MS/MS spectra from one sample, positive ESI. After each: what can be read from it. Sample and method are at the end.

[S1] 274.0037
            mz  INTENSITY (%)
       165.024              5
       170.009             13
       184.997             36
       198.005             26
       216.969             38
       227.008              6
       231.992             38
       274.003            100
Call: Likely 7-hydroxy-5,8-bis(methylsulanyl)-4H-1,4-benzothiazin-3-one, CSc1cc(O)c(SC)c2c1NC(=O)CS2 (C10H11NO2S3, [M+H]+). Class: Benzothiazines. Retention 6.8 min.
Peak assignments: 170.009 C7H8NS2+ | 198.005 C8H8NOS2+ | 231.992 C8H10NOS3+ | 274.003 C10H12NO2S3+ (precursor)
Possible structures for C10H11NO2S3 [M+H]+ (probability): 7-hydroxy-5,8-bis(methylsulanyl)-4H-1,4-benzothiazin-3-one, CSc1cc(O)c(SC)c2c1NC(=O)CS2, p=0.78 | other, p=0.22

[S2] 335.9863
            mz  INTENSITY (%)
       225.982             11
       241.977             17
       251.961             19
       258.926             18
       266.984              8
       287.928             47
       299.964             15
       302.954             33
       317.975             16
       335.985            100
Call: Reads as inorganic or metal-containing ion. Retention 7.2 min.

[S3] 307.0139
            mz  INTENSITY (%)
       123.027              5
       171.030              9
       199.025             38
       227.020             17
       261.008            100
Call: [M+H]+ of C11H14O4S3; best candidate, uncertain: CSc1c(O)c(SC)c(SC)c(O)c1CC(=O)O. Retention 7.5 min.
Peak assignments: 123.027 C7H7S+ | 171.030 C8H11S2+ | 199.025 C9H11OS2+ | 227.020 C10H11O2S2+ | 261.008 C10H13O2S3+
Possible structures for C11H14O4S3 [M+H]+ (probability): CSc1c(O)c(SC)c(SC)c(O)c1CC(=O)O, p=0.55 | other, p=0.45

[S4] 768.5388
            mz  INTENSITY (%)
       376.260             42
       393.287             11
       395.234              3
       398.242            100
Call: Best ion formula, uncertain: C42H70N7O6+. Another ion of the same compound would help confirm this. Retention 9.6 min.

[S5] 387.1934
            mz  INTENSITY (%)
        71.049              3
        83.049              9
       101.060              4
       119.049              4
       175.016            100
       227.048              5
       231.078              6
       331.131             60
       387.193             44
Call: Best ion formula, uncertain: C21H27N2O5+. Retention 10.0 min.
Peak assignments: 83.049 C5H7O+ | 101.060 C5H9O2+ | 227.048 C12H7N2O3+ | 231.078 C12H11N2O3+ | 331.131 C17H19N2O5+ | 387.193 C21H27N2O5+ (precursor)

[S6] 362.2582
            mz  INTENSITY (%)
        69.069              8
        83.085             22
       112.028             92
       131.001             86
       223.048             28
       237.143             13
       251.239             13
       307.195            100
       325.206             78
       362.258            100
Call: Fragments with one fitting formula: 83.085 C6H11+, 69.069 C5H9+. Retention 14.2 min.

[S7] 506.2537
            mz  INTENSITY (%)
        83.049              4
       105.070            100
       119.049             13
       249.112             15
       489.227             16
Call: C30H36NO6+; most likely C30H32O6 as [M+NH4]+. No structure assigned. Retention 14.3 min.
Peak assignments: 83.049 C5H7O+ | 105.070 C8H9+ | 119.049 C8H7O+ | 249.112 C14H17O4+ | 489.227 C30H33O6+
Possible structures for C30H32O6 [M+NH4]+ (probability): Cc1ccc(C2OCC(C3OC(c4ccc(C)cc4)OC4COC(c5ccc(C)cc5)OC43)O2)cc1, p=0.11 | other, p=0.89

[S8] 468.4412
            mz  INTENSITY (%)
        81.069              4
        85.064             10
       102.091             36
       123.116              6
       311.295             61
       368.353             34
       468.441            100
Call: [M+H]+ of C29H57NO3; probably CCCCCCCCCCCCCCCCCC(=O)OCCN1C(C)(C)CC(O)CC1(C)C or a near isomer. Retention 15.0 min.
Peak assignments: 81.069 C6H9+ | 85.064 C5H9O+ | 102.091 C5H12NO+ | 123.116 C9H15+ | 311.295 C20H39O2+ | 368.353 C23H46NO2+ | 468.441 C29H58NO3+ (precursor)
Possible structures for C29H57NO3 [M+H]+ (probability): CCCCCCCCCCCCCCCCCC(=O)OCCN1C(C)(C)CC(O)CC1(C)C, p=0.71 | other, p=0.29

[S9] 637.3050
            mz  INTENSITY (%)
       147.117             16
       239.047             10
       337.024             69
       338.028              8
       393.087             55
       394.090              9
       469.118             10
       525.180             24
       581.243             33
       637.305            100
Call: Best ion formula, uncertain: C33H51O8P2+. Class: Organic phosphoric acids and derivatives. Retention 15.8 min.
Peak assignments: 147.117 C11H15+ | 393.087 C15H23O8P2+ | 469.118 C21H27O8P2+ | 525.180 C25H35O8P2+ | 581.243 C29H43O8P2+ | 637.305 C33H51O8P2+ (precursor)

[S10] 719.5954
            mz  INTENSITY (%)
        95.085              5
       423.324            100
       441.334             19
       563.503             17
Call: Candidate ion formulas, none certain: C48H79O4+ (100% of fragment height). Retention 17.1 min.

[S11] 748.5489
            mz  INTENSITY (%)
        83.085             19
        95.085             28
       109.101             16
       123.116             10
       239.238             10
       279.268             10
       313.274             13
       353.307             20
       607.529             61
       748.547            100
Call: Best ion formula, uncertain: C40H79NO9P+. Retention 17.6 min.
Peak assignments: 83.085 C6H11+ | 95.085 C7H11+ | 109.101 C8H13+ | 123.116 C9H15+ | 239.238 C16H31O+ | 279.268 C19H35O+ | 313.274 C19H37O3+ | 353.307 C22H41O3+ | 607.529 C38H71O5+ | 748.547 C40H79NO9P+ (precursor)

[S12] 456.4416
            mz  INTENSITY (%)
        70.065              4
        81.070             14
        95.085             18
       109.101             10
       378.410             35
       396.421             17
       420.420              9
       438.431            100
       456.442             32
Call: Probably Cer 28:0;O2, C28H57NO3, as [M+H]+. Retention 19.3 min.
Peak assignments: 70.065 C4H8N+ | 81.070 C6H9+ | 95.085 C7H11+ | 109.101 C8H13+ | 378.410 C26H52N+ | 396.421 C26H54NO+ | 420.420 C28H54NO+ | 438.431 C28H56NO2+ | 456.442 C28H58NO3+ (precursor)

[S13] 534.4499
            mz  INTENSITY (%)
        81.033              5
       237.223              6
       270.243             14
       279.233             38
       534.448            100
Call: Best ion formula, uncertain: C31H61NNaO4+. Another ion of the same compound would help confirm this. Retention 19.6 min.
Peak assignments: 81.033 C5H5O+ | 237.223 C16H29O+ | 270.243 C16H32NO2+ | 534.448 C31H61NNaO4+ (precursor)

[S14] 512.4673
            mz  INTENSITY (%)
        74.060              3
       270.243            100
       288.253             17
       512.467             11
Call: Best ion formula, uncertain: C31H62NO4+. Retention 19.6 min.
Peak assignments: 270.243 C16H32NO2+ | 288.253 C16H34NO3+ | 512.467 C31H62NO4+ (precursor)

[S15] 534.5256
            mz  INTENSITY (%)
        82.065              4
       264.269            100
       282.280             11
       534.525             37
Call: Tentatively the lipid Cer 35:1;O2 (C35H69NO3, [M+H-H2O]+). Retention 22.3 min.
Peak assignments: 264.269 C18H34N+ | 282.280 C18H36NO+ | 534.525 C35H68NO2+ (precursor)

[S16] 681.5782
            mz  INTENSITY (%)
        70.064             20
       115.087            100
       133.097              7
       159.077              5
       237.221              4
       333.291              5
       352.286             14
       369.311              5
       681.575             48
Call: [M+H]+ of C40H76N2O6; a weak lead is CCCCCCCCCCCCCC(CC(=O)NC(CCCN)C(=O)O)OC(=O)CC(O)CCCCCCCC1CC1CCCCCC or something close to it. Retention 22.8 min.
Peak assignments: 70.064 C4H8N+ | 115.087 C5H11N2O+ | 133.097 C5H13N2O2+ | 159.077 C6H11N2O3+ | 333.291 C21H37N2O+ | 352.286 C21H38NO3+ | 369.311 C21H41N2O3+ | 681.575 C40H77N2O6+ (precursor)
Possible structures for C40H76N2O6 [M+H]+ (probability): CCCCCCCCCCCCCC(CC(=O)NC(CCCN)C(=O)O)OC(=O)C(O)CCCCCCCCC1CC1CCCCCC, p=0.30 | CCCCCCCCCCCCCC(CC(=O)NC(CCCN)C(=O)O)OC(=O)CC(O)CCCCCCCC1CC1CCCCCC, p=0.30 | other, p=0.40

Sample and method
Organism: Burkholderia cenocepacia
Acquired on: impact II
Extract: ethyl acetate liquid-liquid
Strain: J2315
Time: 48 h
Medium: SCFM2
Treatment: vehicle (DMSO)
Title: Burkholderia trimethoprim SCFM2vsLB
MassIVE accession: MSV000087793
